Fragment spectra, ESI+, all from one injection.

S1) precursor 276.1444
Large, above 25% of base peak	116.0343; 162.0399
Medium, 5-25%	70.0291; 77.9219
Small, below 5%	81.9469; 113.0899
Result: Best ion formula, uncertain: C12H22NO6+. Estimated probability 0.69. Retention 1.5 min.

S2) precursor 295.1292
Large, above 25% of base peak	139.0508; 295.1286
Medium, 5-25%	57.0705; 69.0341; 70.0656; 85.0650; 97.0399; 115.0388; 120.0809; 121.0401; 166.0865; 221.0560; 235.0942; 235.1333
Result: Precursor loses C5H7NO3 to 166.0865. C14H19N2O5+; most likely C14H18N2O5 as [M+H]+. No structure assigned. Estimated probability 0.79. Retention 2.2 min.

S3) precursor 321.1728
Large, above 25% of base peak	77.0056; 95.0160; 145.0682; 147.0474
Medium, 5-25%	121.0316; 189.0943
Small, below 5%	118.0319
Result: Formula candidates: C15H29O5S+ 0.80. If right, neutral C15H28O5S, [M+H]+. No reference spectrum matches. Retention 2.5 min.

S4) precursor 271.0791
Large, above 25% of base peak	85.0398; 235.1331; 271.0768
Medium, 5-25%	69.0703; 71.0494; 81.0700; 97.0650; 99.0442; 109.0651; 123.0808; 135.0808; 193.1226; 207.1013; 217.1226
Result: Low-mass fragments fit 109.0651 C7H9O+, 99.0442 C5H7O2+, 85.0398 C3H5N2O+, 81.0700 C6H9+, 71.0494 C4H7O+. Formula: undetermined. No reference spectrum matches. Retention 2.6 min.

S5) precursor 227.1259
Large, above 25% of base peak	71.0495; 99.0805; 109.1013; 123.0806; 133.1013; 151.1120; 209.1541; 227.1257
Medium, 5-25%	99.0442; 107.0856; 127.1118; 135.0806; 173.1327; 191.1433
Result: Low-mass fragments fit 127.1118 C8H15O+, 99.0805 C6H11O+, 71.0495 C4H7O+. Formula: undetermined. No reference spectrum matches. Retention 2.6 min.

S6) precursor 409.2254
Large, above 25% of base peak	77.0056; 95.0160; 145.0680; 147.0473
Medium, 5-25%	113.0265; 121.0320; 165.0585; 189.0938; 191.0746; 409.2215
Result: Formula candidates: C19H37O7S+ 0.11. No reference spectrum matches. Retention 2.7 min.

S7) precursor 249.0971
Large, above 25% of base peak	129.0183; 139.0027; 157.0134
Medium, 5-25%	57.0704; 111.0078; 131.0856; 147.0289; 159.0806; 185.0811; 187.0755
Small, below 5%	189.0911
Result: Precursor loses CH2O2 + H2O to 185.0811. Tentatively 2-(2-butoxy-2-oxoethyl)-2-hydroxybutanedioic acid, CCCCOC(=O)CC(O)(CC(=O)O)C(=O)O or a related isomer (C10H16O7, [M+H]+). Class: Carboxylic acids and derivatives. Estimated probability 0.50. Retention 2.7 min.
Possible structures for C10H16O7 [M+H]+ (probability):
0.28 2-(2-butoxy-2-oxoethyl)-2-hydroxybutanedioic acid, CCCCOC(=O)CC(O)(CC(=O)O)C(=O)O
0.72 none of these

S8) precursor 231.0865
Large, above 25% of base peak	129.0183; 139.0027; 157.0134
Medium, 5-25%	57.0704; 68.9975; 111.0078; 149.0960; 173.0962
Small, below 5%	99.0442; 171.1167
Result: The ion is C10H15O6+. Estimated probability 1.00. Retention 2.7 min.

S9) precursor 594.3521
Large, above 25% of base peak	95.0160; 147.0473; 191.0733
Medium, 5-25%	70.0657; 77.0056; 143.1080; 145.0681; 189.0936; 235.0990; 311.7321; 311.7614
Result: Best ion formula, uncertain: C25H54NO14+. What was isolated is the M+2 isotope of that ion. Retention 2.9 min.

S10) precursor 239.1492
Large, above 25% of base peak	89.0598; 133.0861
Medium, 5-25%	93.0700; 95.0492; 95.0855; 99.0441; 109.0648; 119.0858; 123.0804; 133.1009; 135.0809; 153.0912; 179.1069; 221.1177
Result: Best ion formula, uncertain: C10H23O6+. Estimated probability 0.59. Retention 3.0 min.
Possible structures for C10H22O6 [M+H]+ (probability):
0.32 pentaethylene glycol, OCCOCCOCCOCCOCCO
0.68 none of these

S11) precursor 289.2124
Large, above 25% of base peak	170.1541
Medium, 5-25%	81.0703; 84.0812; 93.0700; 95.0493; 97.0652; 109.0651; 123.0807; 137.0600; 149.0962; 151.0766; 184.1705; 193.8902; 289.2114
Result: Best ion formula, uncertain: C14H29N2O4+. The call may need more than this one scan. Estimated probability 0.72. Retention 3.0 min.

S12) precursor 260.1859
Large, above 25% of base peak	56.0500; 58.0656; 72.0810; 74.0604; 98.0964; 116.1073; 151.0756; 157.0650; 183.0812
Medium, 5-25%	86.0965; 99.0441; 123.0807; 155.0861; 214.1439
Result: Precursor loses C2H6O to 214.1439. Best ion formula, uncertain: C13H26NO4+. Estimated probability 0.71. Retention 3.3 min.

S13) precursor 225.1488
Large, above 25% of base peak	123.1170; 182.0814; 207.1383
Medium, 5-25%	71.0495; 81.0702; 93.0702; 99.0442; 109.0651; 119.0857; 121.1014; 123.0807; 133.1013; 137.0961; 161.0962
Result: Precursor loses H2O to 207.1383. C13H21O3+; most likely C13H20O3 as [M+H]+. No structure assigned. Estimated probability 0.84. Retention 3.3 min.

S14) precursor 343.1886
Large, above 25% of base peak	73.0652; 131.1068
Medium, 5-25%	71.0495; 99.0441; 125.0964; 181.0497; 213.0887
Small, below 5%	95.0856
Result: Best ion formula, uncertain: C14H32O7P+. The call may need more than this one scan. Estimated probability 0.67. Retention 3.5 min.
Possible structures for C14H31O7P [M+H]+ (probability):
0.14 bis(2-butoxyethyl) 2-hydroxyethyl phosphate, CCCCOCCOP(=O)(OCCO)OCCOCCCC
0.86 none of these

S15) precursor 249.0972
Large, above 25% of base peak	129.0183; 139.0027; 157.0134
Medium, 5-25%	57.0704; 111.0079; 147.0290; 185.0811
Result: Precursor loses CH2O2 + H2O to 185.0811. Tentatively 2-(2-butoxy-2-oxoethyl)-2-hydroxybutanedioic acid, CCCCOC(=O)CC(O)(CC(=O)O)C(=O)O or a related isomer (C10H16O7, [M+H]+). Class: Carboxylic acids and derivatives. Estimated probability 0.51. Retention 4.2 min.
Possible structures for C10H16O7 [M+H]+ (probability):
0.28 2-(2-butoxy-2-oxoethyl)-2-hydroxybutanedioic acid, CCCCOC(=O)CC(O)(CC(=O)O)C(=O)O
0.72 none of these

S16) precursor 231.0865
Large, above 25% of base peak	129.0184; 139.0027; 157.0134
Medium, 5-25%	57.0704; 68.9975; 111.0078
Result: The ion is C10H15O6+. Class: Carboxylic acids and derivatives. Estimated probability 1.00. Retention 4.2 min.

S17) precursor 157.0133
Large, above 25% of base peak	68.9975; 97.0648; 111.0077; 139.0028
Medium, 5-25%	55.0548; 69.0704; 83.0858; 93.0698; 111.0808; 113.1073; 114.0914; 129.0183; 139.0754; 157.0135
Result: Precursor loses H2O to 139.0028, CO to 129.0183, CH2O2 to 111.0077. C6H5O5+; most likely C6H4O5 as [M+H]+. No structure assigned. Estimated probability 0.80. Retention 4.2 min.
Possible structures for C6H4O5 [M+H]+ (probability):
0.04 2-hydroxy-6-oxopyran-4-carboxylic acid, O=C(O)c1cc(O)oc(=O)c1
0.04 2,5-Furandicarboxylic acid, O=C(O)c1ccc(C(=O)O)o1
0.04 4-hydroxy-6-oxopyran-3-carboxylic acid, O=C(O)c1coc(=O)cc1O
0.04 4-hydroxy-6-oxopyran-2-carboxylic acid, O=C(O)c1cc(O)cc(=O)o1
0.84 none of these

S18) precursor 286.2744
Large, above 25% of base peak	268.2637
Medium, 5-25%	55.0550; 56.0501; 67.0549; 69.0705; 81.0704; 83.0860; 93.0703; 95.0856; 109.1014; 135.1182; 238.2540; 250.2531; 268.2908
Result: Precursor loses H2O to 268.2637, 2 H2O to 250.2531. C17H36NO2+; most likely C17H35NO2 as [M+H]+. No structure assigned. Class: Organooxygen compounds. Estimated probability 0.97. Retention 4.9 min.

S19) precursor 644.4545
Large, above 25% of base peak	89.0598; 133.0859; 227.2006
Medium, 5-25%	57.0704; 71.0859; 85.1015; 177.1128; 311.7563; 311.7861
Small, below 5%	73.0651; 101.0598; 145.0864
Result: Low-mass fragments fit 133.0859 C6H13O3+, 89.0598 C4H9O2+, 85.1015 C6H13+, 71.0859 C5H11+, 57.0704 C4H9+. Formula: undetermined. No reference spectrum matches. Retention 5.3 min.

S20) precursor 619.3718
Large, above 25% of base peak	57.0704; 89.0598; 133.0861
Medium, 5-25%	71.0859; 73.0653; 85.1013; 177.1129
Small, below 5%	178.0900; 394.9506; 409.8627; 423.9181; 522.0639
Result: Tentatively CCCCCCCCCCCCOCCOCCOCCOCCOCCOCCOCCOCCOS(=O)(=O)O or a related isomer (C28H58O12S, [M+H]+). Estimated probability 0.56. Retention 5.3 min.
Possible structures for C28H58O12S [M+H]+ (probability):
0.56 CCCCCCCCCCCCOCCOCCOCCOCCOCCOCCOCCOCCOS(=O)(=O)O
0.44 none of these

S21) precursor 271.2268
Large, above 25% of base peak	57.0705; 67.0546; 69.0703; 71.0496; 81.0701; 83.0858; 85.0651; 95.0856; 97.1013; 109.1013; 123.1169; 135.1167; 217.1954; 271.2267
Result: Precursor loses 3 H2O to 217.1954. The ion is C16H31O3+. Class: Fatty Acyls. Estimated probability 1.00. Retention 5.3 min.

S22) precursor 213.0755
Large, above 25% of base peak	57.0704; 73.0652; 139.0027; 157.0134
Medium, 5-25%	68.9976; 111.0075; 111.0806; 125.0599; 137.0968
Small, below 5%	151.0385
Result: Precursor loses C4H8 to 157.0134. C10H13O5+; most likely C10H12O5 as [M+H]+. No structure assigned. Estimated probability 0.75. Retention 5.6 min.
Possible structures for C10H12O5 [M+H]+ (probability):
0.08 butyl 2-(2,5-dioxofuran-3-yl)acetate, CCCCOC(=O)CC1=CC(=O)OC1=O
0.04 5-butoxycarbonylfuran-2-carboxylic acid, CCCCOC(=O)c1ccc(C(=O)O)o1
0.04 CC(C)COC(=O)C=C1C=C(O)C(=O)O1
0.84 none of these

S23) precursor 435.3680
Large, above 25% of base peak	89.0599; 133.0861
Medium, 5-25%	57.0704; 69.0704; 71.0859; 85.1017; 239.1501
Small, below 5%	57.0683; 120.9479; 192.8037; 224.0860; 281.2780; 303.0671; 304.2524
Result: Tentatively CCCCCCCCCCCCCCOCCOCCOCCOCCOCCO or a related isomer (C24H50O6, [M+H]+). Class: Organooxygen compounds. Estimated probability 0.51. Retention 5.9 min.
Possible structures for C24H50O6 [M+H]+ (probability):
0.29 CCCCCCCCCCCCCCOCCOCCOCCOCCOCCO
0.71 none of these

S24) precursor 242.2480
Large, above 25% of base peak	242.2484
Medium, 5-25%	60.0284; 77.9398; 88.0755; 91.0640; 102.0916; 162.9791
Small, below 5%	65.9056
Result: Best ion formula, uncertain: C15H32NO+. Retention 6.0 min.

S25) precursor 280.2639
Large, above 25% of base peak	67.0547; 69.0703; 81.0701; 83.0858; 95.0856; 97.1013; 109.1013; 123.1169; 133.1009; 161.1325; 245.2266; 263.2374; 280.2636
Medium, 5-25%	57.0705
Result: Precursor loses NH3 to 263.2374, H2O + NH3 to 245.2266. Tentatively the lipid FA 18:2 amide (C18H33NO, [M+H]+). Estimated probability 0.66. Retention 6.1 min.

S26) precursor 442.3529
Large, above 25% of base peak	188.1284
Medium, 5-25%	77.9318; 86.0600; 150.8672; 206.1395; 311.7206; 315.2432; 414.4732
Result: Best ion formula, uncertain: C25H48NO5+. Estimated probability 0.74. Retention 6.4 min.

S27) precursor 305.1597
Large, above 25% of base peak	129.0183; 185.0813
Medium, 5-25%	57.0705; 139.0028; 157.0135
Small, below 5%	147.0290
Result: Tentatively 5-butoxy-3-butoxycarbonyl-3-hydroxy-5-oxopentanoic acid, CCCCOC(=O)CC(O)(CC(=O)O)C(=O)OCCCC or a related isomer (C14H24O7, [M+H]+). Class: Carboxylic acids and derivatives. Estimated probability 0.52. Retention 6.6 min.
Possible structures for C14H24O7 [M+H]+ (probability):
0.19 5-butoxy-3-butoxycarbonyl-3-hydroxy-5-oxopentanoic acid, CCCCOC(=O)CC(O)(CC(=O)O)C(=O)OCCCC
0.19 1,3-Dibutyl citrate, CCCCOC(=O)CC(O)(CC(=O)OCCCC)C(=O)O
0.03 CCCCOC(=O)CC(O)(CC(=O)OCC)C(=O)OCC
0.59 none of these

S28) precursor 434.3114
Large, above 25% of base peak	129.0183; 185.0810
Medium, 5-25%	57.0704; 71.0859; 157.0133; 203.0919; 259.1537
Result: C22H44NO7+; most likely C22H40O7 as [M+NH4]+. No structure assigned. Class: Carboxylic acids and derivatives. Estimated probability 1.00. Retention 6.6 min.
Possible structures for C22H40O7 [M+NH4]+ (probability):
0.13 CCCCCCCCOC(=O)CC(O)(CC(=O)OCCCC)C(=O)OCCCC
0.06 CCCCOC(=O)CC(O)(CC(=O)OCCCC)C(=O)OCC(CC)CCCC
0.05 CCCCOC(=O)CC(O)(CC(=O)OCC(CC)CCCC)C(=O)OCCCC
0.76 none of these

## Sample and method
Organism or sample type: Homo sapiens
Acquired on: Q Exactive
Sample metadata: material: skin swab
Dataset: Pharm vs Control Skin study
Accession: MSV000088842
